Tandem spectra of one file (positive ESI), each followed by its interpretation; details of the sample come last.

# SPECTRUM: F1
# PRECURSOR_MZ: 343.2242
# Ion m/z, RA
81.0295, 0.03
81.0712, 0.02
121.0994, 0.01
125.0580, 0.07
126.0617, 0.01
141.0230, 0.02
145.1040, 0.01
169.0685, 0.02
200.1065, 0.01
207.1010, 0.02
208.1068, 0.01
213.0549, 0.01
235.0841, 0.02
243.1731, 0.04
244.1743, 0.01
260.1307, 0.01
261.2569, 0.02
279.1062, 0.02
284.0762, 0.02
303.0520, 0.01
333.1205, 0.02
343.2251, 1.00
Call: Ion formula probably C20H32NaO3+. RT = 511 s

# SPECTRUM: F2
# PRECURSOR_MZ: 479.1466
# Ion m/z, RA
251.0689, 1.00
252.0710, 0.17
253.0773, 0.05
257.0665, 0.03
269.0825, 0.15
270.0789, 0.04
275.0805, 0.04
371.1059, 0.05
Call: Ion formula probably C28H24NaO6+. A better scan would help confirm this. Confidence 0.78. RT = 516 s.
Peak assignments: 251.0689: C14H12NaO3+

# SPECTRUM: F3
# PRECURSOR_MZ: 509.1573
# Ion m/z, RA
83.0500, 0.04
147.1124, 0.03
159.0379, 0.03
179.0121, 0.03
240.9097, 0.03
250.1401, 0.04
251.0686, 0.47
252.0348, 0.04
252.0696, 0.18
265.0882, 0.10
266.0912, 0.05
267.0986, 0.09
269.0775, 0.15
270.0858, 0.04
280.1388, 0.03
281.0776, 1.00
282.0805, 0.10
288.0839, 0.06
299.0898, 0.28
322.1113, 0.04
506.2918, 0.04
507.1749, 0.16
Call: Likely metal adduct ion. Confidence 0.55. RT = 515 s

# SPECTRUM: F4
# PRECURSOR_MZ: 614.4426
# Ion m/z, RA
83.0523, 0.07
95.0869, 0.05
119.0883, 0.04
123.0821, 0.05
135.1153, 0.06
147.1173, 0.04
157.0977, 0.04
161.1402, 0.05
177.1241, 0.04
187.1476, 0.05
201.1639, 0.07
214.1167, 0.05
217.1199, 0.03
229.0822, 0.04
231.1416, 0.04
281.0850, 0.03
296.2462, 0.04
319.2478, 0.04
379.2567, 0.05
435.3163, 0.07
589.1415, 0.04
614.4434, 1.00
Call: Ion formula probably C37H60NO6+. A better scan would help confirm this. RT = 517 s

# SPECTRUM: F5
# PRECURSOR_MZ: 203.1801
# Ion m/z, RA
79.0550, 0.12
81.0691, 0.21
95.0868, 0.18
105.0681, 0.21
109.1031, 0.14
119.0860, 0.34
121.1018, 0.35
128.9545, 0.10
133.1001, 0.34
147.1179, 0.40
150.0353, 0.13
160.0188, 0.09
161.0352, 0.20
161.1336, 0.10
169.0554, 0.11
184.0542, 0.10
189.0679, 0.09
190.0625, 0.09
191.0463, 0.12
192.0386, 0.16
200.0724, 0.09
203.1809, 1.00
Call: The ion is C15H23+. RT = 516 s

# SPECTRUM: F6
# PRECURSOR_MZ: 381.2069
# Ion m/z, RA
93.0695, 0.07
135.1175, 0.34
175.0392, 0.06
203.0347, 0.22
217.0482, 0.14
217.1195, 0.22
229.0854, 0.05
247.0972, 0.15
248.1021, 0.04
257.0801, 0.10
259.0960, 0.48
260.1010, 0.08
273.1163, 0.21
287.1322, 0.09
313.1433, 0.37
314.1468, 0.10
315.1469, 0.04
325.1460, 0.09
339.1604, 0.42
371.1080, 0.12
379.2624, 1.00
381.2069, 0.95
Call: C24H29O4+; most likely C24H28O4 as [M+H]+. No structure assigned. Confidence 0.74. RT = 514 s.
Peak assignments: 93.0695: C7H9+ | 135.1175: C10H15+ | 175.0392: C10H7O3+ | 203.0347: C11H7O4+ | 229.0854: C14H13O3+ | 247.0972: C14H15O4+ | 257.0801: C15H13O4+ | 259.0960: C15H15O4+ | 313.1433: C19H21O4+ (C5H8 lost) | 339.1604: C21H23O4+ (C3H6 lost) | 381.2069: precursor

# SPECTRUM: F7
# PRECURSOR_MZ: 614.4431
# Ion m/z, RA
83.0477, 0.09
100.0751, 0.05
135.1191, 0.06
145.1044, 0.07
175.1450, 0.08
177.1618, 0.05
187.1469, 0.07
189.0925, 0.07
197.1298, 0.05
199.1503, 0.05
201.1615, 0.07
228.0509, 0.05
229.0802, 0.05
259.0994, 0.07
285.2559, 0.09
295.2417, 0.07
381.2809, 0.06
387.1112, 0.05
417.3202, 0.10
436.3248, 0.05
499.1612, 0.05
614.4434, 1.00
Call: Ion formula probably C37H60NO6+. A better scan would help confirm this. RT = 517 s

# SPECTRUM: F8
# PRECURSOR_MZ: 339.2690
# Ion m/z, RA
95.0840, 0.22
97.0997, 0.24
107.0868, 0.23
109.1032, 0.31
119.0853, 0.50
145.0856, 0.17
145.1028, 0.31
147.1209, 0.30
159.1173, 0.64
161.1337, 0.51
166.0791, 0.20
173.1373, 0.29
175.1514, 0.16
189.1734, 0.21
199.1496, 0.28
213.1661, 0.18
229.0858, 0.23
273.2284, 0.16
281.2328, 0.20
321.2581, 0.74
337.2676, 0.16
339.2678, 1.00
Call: Ion formula probably C24H35O+. RT = 517 s

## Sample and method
Species: Citrus sinensis
MS platform: maXis 4G
Preparation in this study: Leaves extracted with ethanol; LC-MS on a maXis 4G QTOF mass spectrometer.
Method: maXis 4G LC-MS
Material: leaf
Extract: ethanol
Title: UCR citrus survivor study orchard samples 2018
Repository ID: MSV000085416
